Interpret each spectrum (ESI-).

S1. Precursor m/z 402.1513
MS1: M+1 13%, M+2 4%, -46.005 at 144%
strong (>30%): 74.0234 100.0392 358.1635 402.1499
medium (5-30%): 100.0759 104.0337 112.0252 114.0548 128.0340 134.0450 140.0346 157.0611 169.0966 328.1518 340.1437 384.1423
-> Composition C16H24N3O9-; not identified further. This ion alone may not settle the call. tR 186 s. Energy setting: 40.
Peaks:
m/z 74.0234 C2H4NO2-
m/z 100.0392 C4H6NO2-
m/z 100.0759 C5H10NO-
m/z 104.0337 C3H6NO3-
m/z 112.0252 CH6NO5-
m/z 114.0548 C5H8NO2-
m/z 128.0340 C5H6NO3-
m/z 134.0450 C4H8NO4-
m/z 140.0346 C6H6NO3-
m/z 157.0611 C6H9N2O3-
m/z 169.0966 C8H13N2O2-
m/z 402.1499 precursor

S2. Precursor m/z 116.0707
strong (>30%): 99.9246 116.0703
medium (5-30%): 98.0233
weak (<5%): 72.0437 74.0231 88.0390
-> Likely formula C5H11NO2 ([M-H]-, ion C5H10NO2-). The spectrum may be mixed. tR 186 s. Energy setting: 40.

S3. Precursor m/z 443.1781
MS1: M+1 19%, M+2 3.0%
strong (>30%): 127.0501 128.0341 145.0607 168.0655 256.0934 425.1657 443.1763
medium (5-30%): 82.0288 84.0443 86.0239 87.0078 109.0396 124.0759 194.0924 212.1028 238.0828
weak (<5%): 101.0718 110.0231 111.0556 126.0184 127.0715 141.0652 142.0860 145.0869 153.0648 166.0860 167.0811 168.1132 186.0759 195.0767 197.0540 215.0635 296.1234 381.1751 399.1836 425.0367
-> Likely magnesium adduct ion: MgC16H34NO9Cl-. tR 186 s. Energy setting: 40.

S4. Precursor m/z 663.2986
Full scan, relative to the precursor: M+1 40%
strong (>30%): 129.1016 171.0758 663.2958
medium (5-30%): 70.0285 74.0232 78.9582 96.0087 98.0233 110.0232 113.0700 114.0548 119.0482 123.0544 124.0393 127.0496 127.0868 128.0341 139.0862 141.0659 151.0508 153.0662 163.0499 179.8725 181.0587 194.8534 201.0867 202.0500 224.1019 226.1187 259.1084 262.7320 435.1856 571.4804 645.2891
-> Fragments with one fitting formula: 128.0341 C5H6NO3-, 114.0548 C5H8NO2-, 96.0087 C4H2NO2-, 74.0232 C2H4NO2-, 70.0285 C3H4NO-. Often a marker: 74.0232 (glycinate); isomers are possible. Formula candidates: C37H45FN2O6P- (score 0.48, explains 100%); C38H45ClFN2O5- (score 0.48, explains 100%). tR 185 s. Energy setting: 40.

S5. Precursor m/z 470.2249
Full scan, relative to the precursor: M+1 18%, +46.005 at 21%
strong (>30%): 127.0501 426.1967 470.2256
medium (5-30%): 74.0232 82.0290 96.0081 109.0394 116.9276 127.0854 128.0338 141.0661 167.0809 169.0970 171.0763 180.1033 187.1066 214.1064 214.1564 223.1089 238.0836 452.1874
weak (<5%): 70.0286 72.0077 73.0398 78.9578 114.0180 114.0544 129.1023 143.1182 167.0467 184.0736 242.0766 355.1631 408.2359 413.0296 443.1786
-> Fragments with one fitting formula: 114.0180 C4H4NO3-, 96.0081 C4H2NO2-, 82.0290 C4H4NO-, 74.0232 C2H4NO2-, 73.0398 C2H5N2O-, 72.0077 C2H2NO2-, 70.0286 C3H4NO-. Often a marker: 74.0232 (glycinate); isomers are possible. tR 186 s. Energy setting: 40.

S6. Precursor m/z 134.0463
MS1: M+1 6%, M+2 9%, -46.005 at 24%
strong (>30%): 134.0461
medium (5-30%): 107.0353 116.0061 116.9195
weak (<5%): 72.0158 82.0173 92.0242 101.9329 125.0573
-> Composition C4H8NO4-; not identified further. May be an in-source fragment. tR 185 s. Energy setting: 40.

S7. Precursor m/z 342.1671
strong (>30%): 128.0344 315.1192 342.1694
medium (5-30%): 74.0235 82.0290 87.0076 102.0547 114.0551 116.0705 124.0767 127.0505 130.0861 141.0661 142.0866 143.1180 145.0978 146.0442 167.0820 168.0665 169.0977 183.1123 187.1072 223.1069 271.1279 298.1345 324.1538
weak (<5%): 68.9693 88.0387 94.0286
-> Fragments with one fitting formula: 128.0344 C5H6NO3-, 124.0767 C7H10NO-, 116.0705 C5H10NO2-, 114.0551 C5H8NO2-, 102.0547 C4H8NO2-, 87.0076 C3H3O3-, 82.0290 C4H4NO-, 74.0235 C2H4NO2-. The spectrum may be mixed. tR 185 s. Energy setting: 40.

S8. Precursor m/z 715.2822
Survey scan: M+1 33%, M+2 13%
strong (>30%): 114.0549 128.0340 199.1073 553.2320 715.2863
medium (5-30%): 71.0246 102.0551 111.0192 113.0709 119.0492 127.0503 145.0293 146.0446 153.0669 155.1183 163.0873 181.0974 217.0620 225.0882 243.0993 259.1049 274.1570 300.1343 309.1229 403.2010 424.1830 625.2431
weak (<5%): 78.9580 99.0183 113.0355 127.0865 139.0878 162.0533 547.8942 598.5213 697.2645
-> Fragments with one fitting formula: 128.0340 C5H6NO3-, 114.0549 C5H8NO2-, 113.0709 C5H9N2O-, 102.0551 C4H8NO2-, 71.0246 C2H3N2O-. tR 186 s. Energy setting: 40.
